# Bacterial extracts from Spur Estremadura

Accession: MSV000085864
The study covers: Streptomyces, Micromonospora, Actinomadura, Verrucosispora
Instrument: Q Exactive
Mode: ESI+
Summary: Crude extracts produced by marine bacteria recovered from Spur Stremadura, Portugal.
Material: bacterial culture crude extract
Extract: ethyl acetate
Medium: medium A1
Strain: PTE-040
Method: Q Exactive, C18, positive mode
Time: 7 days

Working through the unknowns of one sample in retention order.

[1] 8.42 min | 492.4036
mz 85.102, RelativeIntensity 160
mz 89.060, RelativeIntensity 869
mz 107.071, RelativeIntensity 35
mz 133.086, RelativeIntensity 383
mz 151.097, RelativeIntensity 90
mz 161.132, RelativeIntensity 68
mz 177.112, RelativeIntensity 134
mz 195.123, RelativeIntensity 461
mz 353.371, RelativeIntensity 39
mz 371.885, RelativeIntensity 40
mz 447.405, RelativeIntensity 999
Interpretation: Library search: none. Formula: undetermined. Fragments with one fitting formula: 151.097 C6H15O4+, 133.086 C6H13O3+, 89.060 C4H9O2+, 85.102 C6H13+. Commonly read as 133.086 (polyethylene glycol unit), 89.060 (polyethylene glycol unit), though other structures fit.

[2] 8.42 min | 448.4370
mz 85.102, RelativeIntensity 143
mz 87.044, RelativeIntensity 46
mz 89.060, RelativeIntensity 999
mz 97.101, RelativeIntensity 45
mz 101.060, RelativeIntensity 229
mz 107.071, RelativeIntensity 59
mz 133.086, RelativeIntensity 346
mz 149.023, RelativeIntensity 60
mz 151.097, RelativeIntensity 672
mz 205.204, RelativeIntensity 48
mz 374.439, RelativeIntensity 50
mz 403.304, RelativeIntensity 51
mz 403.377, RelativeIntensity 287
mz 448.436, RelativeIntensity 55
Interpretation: C26H58NO4+; most likely C26H54O4 as [M+NH4]+. No structure assigned. Likely class: Organooxygen compounds. (p = 0.86).
Ranked candidates for C26H54O4 [M+NH4]+: 2-[2-(2-icosoxyethoxy)ethoxy]ethanol, CCCCCCCCCCCCCCCCCCCCOCCOCCOCCO 0.30 | 1-[2-[2-(2-decoxyethoxy)ethoxy]ethoxy]decane, CCCCCCCCCCOCCOCCOCCOCCCCCCCCCC 0.30 | CC(C)CCCC(C)CCCC(C)CCCC(C)CCOCCOCCOCCO 0.05 | CC(C)CCCC(C)CCOCCOCCOCCOCCC(C)CCCC(C)C 0.04 | something else 0.31
Peaks: 85.102 = C6H13+ | 87.044 = C4H7O2+ | 97.101 = C7H13+ | 101.060 = C5H9O2+ | 107.071 = C4H11O3+ | 151.097 = C6H15O4+ | 403.377 = C24H51O4+ (C2H7N lost) | 448.436 = precursor

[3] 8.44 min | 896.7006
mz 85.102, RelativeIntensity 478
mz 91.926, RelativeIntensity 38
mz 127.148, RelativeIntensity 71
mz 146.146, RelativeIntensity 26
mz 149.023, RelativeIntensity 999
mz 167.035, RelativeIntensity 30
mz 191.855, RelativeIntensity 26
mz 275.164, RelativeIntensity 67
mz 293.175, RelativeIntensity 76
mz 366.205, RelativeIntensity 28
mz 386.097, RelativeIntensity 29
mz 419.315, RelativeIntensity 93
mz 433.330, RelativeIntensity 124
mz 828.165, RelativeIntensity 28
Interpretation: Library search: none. Formula: undetermined. Fragments with one fitting formula: 127.148 C9H19+, 85.102 C6H13+.

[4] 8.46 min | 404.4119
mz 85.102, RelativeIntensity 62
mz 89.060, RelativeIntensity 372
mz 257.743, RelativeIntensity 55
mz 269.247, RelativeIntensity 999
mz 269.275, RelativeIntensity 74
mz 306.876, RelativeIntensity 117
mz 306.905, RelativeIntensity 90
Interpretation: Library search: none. Formula: undetermined. Fragments with one fitting formula: 89.060 C4H9O2+, 85.102 C6H13+. Commonly read as 89.060 (polyethylene glycol unit), though other structures fit.

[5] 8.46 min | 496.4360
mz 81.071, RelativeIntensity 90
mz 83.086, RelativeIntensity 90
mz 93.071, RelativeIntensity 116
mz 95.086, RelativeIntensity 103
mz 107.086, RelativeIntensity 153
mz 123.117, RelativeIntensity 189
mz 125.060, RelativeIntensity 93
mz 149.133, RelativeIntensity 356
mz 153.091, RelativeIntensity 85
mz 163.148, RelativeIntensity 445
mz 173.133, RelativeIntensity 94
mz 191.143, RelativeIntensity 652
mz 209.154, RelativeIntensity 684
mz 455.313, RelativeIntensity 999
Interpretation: C30H58NO4+; most likely C30H54O4 as [M+NH4]+. No structure assigned. (p = 0.92).
Peaks: 81.071 = C6H9+ | 83.086 = C6H11+ | 93.071 = C7H9+ | 95.086 = C7H11+ | 107.086 = C8H11+ | 123.117 = C9H15+ | 125.060 = C7H9O2+ | 149.133 = C11H17+ | 153.091 = C9H13O2+ | 163.148 = C12H19+ | 173.133 = C13H17+ | 191.143 = C13H19O+ | 209.154 = C13H21O2+

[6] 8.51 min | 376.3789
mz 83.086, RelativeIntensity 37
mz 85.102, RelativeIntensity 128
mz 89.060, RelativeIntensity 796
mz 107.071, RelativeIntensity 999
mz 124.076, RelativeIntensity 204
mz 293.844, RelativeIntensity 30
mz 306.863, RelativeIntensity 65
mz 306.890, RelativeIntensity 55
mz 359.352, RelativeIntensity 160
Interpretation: Tentatively 2-(2-octadecoxyethoxy)ethanol, CCCCCCCCCCCCCCCCCCOCCOCCO or a related isomer (C22H46O3, [M+NH4]+). (p = 0.51).
Ranked candidates for C22H46O3 [M+NH4]+: 2-(2-octadecoxyethoxy)ethanol, CCCCCCCCCCCCCCCCCCOCCOCCO 0.42 | 2-[2-(16-methylheptadecoxy)ethoxy]ethanol, CC(C)CCCCCCCCCCCCCCCOCCOCCO 0.16 | something else 0.42
Peaks: 85.102 = C6H13+ | 107.071 = C4H11O3+ | 359.352 = C22H47O3+ (NH3 lost)

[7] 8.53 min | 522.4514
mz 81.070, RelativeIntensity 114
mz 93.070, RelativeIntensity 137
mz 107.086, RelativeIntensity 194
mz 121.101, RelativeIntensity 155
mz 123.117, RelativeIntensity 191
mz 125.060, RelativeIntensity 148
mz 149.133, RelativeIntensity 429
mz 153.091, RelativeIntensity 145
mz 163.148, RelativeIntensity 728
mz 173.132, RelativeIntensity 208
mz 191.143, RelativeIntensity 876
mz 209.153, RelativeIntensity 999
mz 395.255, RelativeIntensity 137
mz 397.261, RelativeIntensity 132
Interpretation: Tentative composition C32H60NO4+. (p = 0.83).
Peaks: 81.070 = C6H9+ | 93.070 = C7H9+ | 107.086 = C8H11+ | 121.101 = C9H13+ | 123.117 = C9H15+ | 125.060 = C7H9O2+ | 149.133 = C11H17+ | 153.091 = C9H13O2+ | 163.148 = C12H19+ | 173.132 = C13H17+ | 191.143 = C13H19O+ | 209.153 = C13H21O2+

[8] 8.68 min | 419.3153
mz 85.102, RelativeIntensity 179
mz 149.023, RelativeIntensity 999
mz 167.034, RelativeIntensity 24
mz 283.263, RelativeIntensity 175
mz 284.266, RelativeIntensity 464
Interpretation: Likely Diisononyl phthalate, CC(C)CCCCCCOC(=O)c1ccccc1C(=O)OCCCCCCC(C)C or a close isomer (C26H42O4, [M+H]+). Likely class: Benzene and substituted derivatives. (p = 0.78).
Ranked candidates for C26H42O4 [M+H]+: Diisononyl phthalate, CC(C)CCCCCCOC(=O)c1ccccc1C(=O)OCCCCCCC(C)C 0.78 | Dinonyl phthalate, CCCCCCCCCOC(=O)c1ccccc1C(=O)OCCCCCCCCC 0.06 | something else 0.16
Peaks: 85.102 = C6H13+ | 149.023 = C8H5O3+ | 283.263 = C18H35O2+

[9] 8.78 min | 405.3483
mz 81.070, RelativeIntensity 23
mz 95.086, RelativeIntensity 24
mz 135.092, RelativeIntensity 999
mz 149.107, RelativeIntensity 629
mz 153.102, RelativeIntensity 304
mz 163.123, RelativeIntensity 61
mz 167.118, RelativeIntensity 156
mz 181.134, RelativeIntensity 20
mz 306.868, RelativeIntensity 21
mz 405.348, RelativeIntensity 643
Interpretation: C25H45N2O2+; most likely C25H44N2O2 as [M+H]+. No structure assigned. (p = 0.73).
Ranked candidates for C25H44N2O2 [M+H]+: CCCCCCCCCCCCCCCCC(=O)OCc1nc(C)c(C)nc1C (in silico) 0.16 | something else 0.84
Peaks: 135.092 = C8H11N2+ | 149.107 = C9H13N2+ | 153.102 = C8H13N2O+ | 163.123 = C10H15N2+ | 167.118 = C9H15N2O+ | 405.348 = precursor

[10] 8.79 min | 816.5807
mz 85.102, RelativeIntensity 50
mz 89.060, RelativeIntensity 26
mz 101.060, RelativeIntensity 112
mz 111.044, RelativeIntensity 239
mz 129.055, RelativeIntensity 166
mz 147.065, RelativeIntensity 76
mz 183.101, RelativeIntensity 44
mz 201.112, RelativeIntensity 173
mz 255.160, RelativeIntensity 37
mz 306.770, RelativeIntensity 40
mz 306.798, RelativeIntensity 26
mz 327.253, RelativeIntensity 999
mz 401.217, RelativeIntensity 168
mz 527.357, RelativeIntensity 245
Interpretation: C44H82NO12+; most likely C44H78O12 as [M+NH4]+. No structure assigned. (p = 0.83).
Peaks: 85.102 = C6H13+ | 101.060 = C5H9O2+ | 111.044 = C6H7O2+ | 129.055 = C6H9O3+ | 147.065 = C6H11O4+ | 183.101 = C10H15O3+ | 201.112 = C10H17O4+ | 327.253 = C19H35O4+ | 401.217 = C20H33O8+ | 527.357 = C29H51O8+

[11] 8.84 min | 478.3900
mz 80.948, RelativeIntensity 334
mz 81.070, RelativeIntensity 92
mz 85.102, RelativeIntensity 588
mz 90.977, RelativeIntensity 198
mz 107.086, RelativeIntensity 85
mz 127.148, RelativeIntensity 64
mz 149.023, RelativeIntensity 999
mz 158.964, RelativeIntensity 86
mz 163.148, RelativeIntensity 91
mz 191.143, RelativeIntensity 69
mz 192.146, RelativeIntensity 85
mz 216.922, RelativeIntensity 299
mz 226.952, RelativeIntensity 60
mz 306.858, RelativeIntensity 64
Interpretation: C29H52NO4+; most likely C29H48O4 as [M+NH4]+. No structure assigned. (p = 0.84).
Peaks: 81.070 = C6H9+ | 85.102 = C6H13+ | 107.086 = C8H11+ | 127.148 = C9H19+ | 149.023 = C8H5O3+ | 163.148 = C12H19+ | 191.143 = C13H19O+

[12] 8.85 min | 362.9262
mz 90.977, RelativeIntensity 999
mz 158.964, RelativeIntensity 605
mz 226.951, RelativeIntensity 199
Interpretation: Reads as inorganic or metal-containing ion. (p = 0.80)

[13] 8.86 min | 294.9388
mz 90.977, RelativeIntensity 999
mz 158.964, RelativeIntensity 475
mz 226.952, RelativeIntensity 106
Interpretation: Reads as inorganic or metal-containing ion. (p = 0.80)

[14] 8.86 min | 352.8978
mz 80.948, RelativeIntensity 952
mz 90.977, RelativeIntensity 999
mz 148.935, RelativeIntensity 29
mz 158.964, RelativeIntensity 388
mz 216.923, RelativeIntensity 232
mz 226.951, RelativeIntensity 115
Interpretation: Reads as inorganic or metal-containing ion. (p = 0.80)

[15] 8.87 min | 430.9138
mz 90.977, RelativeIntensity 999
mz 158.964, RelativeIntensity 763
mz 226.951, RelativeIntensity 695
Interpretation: Likely salt cluster ion: C6H6O12Na7+. (p = 0.84)

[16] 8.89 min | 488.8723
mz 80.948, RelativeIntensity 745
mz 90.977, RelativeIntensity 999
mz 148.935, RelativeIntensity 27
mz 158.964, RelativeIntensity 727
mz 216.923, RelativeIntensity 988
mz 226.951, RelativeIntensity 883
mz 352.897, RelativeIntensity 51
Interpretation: Reads as inorganic or metal-containing ion. (p = 0.80)

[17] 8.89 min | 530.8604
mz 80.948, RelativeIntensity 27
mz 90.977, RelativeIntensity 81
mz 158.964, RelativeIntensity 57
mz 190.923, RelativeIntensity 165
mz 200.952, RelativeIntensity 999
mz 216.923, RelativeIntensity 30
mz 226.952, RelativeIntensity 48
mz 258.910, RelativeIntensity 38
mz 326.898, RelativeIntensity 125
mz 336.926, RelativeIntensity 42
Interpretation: Reads as inorganic or metal-containing ion. (p = 0.80)

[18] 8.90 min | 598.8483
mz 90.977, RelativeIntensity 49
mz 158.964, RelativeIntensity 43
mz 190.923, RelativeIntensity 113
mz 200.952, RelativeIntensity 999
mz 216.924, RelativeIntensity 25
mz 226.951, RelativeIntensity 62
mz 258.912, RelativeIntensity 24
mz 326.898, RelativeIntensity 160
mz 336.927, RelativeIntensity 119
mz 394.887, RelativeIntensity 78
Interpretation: Reads as inorganic or metal-containing ion. (p = 0.80)

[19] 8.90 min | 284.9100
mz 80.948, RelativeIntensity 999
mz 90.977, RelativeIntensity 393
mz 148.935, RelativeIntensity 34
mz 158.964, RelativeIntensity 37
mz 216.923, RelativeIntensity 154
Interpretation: Reads as inorganic or metal-containing ion. (p = 0.80)

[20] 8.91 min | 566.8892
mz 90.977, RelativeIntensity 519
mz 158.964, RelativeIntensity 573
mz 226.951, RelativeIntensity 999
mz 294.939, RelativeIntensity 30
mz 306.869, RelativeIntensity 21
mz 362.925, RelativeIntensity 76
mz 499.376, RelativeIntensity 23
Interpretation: Reads as inorganic or metal-containing ion. (p = 0.80)

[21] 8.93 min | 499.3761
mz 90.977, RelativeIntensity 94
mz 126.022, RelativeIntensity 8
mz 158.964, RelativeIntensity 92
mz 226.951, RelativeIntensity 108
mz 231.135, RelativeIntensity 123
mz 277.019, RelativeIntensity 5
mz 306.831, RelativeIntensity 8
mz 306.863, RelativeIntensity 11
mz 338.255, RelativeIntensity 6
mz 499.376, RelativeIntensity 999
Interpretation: Ion formula C30H52NaO4+; adduct and structure open. This ion alone may not settle the call.

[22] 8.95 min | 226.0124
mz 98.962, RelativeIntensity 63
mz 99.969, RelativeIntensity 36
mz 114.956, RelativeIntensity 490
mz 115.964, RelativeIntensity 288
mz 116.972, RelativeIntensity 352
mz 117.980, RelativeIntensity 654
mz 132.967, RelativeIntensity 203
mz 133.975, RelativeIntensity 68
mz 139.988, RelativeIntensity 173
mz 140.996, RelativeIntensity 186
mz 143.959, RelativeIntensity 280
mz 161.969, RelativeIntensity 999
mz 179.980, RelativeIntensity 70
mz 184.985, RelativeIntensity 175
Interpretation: Reads as inorganic or metal-containing ion. (p = 0.80)

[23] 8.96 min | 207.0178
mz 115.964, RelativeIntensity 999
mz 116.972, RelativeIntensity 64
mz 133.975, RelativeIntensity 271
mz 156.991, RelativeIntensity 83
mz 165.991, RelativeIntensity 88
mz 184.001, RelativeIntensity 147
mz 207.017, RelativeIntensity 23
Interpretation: Reads as inorganic or metal-containing ion. This scan alone may not settle the call. (p = 0.76)

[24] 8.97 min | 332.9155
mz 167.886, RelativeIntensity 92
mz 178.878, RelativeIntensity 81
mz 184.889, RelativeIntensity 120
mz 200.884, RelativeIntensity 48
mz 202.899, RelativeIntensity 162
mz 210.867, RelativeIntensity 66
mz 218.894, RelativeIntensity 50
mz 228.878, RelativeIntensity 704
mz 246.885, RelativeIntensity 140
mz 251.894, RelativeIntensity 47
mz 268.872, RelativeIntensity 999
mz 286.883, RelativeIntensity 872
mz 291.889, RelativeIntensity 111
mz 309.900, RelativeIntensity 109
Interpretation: Reads as inorganic or metal-containing ion. (p = 0.80)

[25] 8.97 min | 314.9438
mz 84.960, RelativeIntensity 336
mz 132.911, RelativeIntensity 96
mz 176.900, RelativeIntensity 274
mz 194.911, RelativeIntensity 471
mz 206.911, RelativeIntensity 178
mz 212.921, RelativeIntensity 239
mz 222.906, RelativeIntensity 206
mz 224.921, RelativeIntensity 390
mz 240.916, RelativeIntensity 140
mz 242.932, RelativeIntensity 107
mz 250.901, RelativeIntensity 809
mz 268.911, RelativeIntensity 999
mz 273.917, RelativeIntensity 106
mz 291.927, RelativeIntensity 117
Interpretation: Reads as inorganic or metal-containing ion. (p = 0.80)

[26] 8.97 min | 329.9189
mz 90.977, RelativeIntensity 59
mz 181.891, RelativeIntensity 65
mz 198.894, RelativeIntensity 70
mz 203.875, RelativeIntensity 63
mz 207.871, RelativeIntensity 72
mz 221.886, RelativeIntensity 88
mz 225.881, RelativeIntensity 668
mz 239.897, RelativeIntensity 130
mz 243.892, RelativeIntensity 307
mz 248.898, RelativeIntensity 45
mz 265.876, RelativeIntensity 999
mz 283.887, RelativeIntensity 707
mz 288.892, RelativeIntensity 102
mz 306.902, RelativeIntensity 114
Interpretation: Reads as inorganic or metal-containing ion. (p = 0.80)

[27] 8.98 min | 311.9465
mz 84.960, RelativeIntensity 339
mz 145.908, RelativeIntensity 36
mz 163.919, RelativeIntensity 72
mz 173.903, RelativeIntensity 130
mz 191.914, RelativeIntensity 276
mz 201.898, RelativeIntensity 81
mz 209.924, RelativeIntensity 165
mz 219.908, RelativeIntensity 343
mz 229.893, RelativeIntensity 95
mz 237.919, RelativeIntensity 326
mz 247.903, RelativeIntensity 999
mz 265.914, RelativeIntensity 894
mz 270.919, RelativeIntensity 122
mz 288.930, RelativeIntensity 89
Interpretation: Reads as inorganic or metal-containing ion. (p = 0.80)

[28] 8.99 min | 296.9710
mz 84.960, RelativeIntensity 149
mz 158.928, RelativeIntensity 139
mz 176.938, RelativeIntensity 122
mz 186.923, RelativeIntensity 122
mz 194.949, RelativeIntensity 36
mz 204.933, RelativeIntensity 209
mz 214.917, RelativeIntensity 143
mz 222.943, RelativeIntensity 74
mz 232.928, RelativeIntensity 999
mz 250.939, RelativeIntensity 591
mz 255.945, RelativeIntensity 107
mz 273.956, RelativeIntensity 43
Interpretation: Reads as inorganic or metal-containing ion. (p = 0.80)

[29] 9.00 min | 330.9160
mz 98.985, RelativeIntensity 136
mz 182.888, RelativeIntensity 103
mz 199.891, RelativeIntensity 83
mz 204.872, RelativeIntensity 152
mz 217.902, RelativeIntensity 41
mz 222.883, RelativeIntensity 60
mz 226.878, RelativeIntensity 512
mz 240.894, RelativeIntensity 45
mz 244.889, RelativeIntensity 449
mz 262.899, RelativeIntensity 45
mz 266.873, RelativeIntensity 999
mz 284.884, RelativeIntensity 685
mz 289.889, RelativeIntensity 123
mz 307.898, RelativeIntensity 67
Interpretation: Reads as inorganic or metal-containing ion. (p = 0.80)
